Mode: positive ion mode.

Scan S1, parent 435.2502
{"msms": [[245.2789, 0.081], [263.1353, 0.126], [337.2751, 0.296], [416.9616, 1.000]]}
Tentative composition C21H40O7P+. Much of the strong signal is not assigned to this ion. Elutes at 37.5 min. Energy setting: 35.

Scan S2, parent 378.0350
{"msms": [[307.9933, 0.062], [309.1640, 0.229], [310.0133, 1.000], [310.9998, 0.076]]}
Reads as inorganic or metal-containing ion. A better scan would help confirm this. Estimated probability 0.78. Elutes at 37.8 min. Energy setting: 35.

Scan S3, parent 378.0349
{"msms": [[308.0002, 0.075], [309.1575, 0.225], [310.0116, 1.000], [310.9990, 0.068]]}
Reads as inorganic or metal-containing ion. A better scan would help confirm this. Estimated probability 0.78. Elutes at 37.8 min. Energy setting: 35.

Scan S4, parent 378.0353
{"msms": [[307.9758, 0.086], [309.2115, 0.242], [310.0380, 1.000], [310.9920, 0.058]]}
Reads as inorganic or metal-containing ion. A better scan would help confirm this. Estimated probability 0.78. Elutes at 37.9 min. Energy setting: 35.

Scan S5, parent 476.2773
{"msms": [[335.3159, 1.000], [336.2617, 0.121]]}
Tentative composition C23H43NO7P+. A better scan would help confirm this. Estimated probability 0.70. Elutes at 37.9 min. Energy setting: 35.

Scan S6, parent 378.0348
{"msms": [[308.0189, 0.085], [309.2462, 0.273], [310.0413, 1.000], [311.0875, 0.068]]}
Reads as inorganic or metal-containing ion. A better scan would help confirm this. Estimated probability 0.78. Elutes at 37.5 min. Energy setting: 35.

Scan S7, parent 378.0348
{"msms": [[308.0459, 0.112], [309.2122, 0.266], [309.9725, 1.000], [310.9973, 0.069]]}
Reads as inorganic or metal-containing ion. A better scan would help confirm this. Estimated probability 0.78. Elutes at 37.4 min. Energy setting: 35.

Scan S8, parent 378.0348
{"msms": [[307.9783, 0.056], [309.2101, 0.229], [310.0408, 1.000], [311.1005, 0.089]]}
Reads as inorganic or metal-containing ion. A better scan would help confirm this. Estimated probability 0.78. Elutes at 37.3 min. Energy setting: 35.

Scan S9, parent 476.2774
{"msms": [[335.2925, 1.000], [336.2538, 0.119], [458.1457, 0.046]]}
Tentative composition C23H43NO7P+. A better scan would help confirm this. Estimated probability 0.70. Elutes at 37.8 min. Energy setting: 35.

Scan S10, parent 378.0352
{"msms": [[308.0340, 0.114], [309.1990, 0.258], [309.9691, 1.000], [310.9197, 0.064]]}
Reads as inorganic or metal-containing ion. A better scan would help confirm this. Estimated probability 0.78. Elutes at 37.9 min. Energy setting: 35.

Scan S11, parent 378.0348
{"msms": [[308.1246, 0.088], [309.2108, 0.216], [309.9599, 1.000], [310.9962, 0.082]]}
Reads as inorganic or metal-containing ion. A better scan would help confirm this. Estimated probability 0.78. Elutes at 37.5 min. Energy setting: 35.

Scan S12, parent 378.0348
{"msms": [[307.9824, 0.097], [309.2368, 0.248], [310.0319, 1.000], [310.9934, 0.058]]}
Reads as inorganic or metal-containing ion. A better scan would help confirm this. Estimated probability 0.78. Elutes at 37.6 min. Energy setting: 35.

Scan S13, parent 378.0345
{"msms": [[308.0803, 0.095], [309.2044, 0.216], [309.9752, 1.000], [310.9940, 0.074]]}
Reads as inorganic or metal-containing ion. A better scan would help confirm this. Estimated probability 0.78. Elutes at 37.6 min. Energy setting: 35.

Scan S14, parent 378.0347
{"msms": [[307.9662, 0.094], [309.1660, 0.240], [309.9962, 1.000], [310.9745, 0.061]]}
Reads as inorganic or metal-containing ion. A better scan would help confirm this. Estimated probability 0.78. Elutes at 37.3 min. Energy setting: 35.

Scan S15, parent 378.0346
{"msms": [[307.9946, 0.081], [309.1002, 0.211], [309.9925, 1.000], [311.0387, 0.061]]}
Reads as inorganic or metal-containing ion. A better scan would help confirm this. Estimated probability 0.78. Elutes at 37.7 min. Energy setting: 35.

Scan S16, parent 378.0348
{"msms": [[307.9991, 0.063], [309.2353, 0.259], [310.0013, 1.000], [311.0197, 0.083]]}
Reads as inorganic or metal-containing ion. A better scan would help confirm this. Estimated probability 0.78. Elutes at 37.7 min. Energy setting: 35.

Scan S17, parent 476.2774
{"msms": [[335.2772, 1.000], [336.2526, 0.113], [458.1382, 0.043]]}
Tentative composition C23H43NO7P+. A better scan would help confirm this. Elutes at 37.8 min. Energy setting: 35.

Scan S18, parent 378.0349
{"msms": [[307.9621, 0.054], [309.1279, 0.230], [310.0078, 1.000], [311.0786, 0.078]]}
Reads as inorganic or metal-containing ion. A better scan would help confirm this. Estimated probability 0.78. Elutes at 37.4 min. Energy setting: 35.

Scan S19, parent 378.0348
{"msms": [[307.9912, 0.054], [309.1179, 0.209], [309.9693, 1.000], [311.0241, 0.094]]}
Reads as inorganic or metal-containing ion. A better scan would help confirm this. Estimated probability 0.78. Elutes at 37.7 min. Energy setting: 35.

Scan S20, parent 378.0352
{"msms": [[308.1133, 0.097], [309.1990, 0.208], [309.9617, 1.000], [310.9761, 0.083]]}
Reads as inorganic or metal-containing ion. Estimated probability 0.80. Elutes at 37.8 min. Energy setting: 35.

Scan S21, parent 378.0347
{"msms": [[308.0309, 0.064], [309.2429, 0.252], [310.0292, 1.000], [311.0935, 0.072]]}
Reads as inorganic or metal-containing ion. A better scan would help confirm this. Estimated probability 0.78. Elutes at 37.3 min. Energy setting: 35.

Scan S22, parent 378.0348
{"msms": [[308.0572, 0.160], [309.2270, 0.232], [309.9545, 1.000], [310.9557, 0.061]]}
Reads as inorganic or metal-containing ion. A better scan would help confirm this. Estimated probability 0.78. Elutes at 37.6 min. Energy setting: 35.

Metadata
Listed for the study as a whole: Jatropha curcas, blank sample
MS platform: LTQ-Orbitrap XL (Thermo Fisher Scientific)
Sample: organism: Jatropha curcas; isolate: KDRI2022_SE15_JC0003; tissue: fruit
Dataset: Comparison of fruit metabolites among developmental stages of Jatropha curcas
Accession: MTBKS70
